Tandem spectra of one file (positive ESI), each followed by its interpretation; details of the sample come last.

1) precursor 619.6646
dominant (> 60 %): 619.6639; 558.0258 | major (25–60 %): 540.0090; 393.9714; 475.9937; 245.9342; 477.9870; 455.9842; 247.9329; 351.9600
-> Likely inorganic or metal-containing ion. Estimated probability 0.65. tR 10.1 min.

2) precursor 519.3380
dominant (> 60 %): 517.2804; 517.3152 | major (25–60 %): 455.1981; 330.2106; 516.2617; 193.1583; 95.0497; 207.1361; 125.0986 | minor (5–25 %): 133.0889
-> Fragments with one fitting formula: 95.0497 C6H7O+. Formula: undetermined. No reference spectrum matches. tR 4.1 min.

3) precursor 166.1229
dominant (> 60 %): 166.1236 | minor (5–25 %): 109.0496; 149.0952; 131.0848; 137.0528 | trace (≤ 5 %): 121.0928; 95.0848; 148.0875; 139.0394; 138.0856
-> Ion formula C10H16NO+; adduct and structure open. tR 2.4 min.

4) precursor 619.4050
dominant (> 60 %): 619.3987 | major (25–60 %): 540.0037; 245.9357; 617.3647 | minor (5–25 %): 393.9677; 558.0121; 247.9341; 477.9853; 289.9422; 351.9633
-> Formula: undetermined. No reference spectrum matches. tR 5.0 min.

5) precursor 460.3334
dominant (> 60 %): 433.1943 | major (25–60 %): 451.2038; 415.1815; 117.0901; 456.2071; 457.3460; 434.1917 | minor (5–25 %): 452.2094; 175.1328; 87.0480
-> Formula: undetermined. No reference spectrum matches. tR 5.9 min.

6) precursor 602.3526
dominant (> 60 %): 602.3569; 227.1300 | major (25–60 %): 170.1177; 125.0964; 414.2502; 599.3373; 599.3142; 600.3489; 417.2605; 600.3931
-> Fragments with one fitting formula: 170.1177 C9H16NO2+, 125.0964 C8H13O+. Formula: undetermined. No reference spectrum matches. tR 4.8 min.
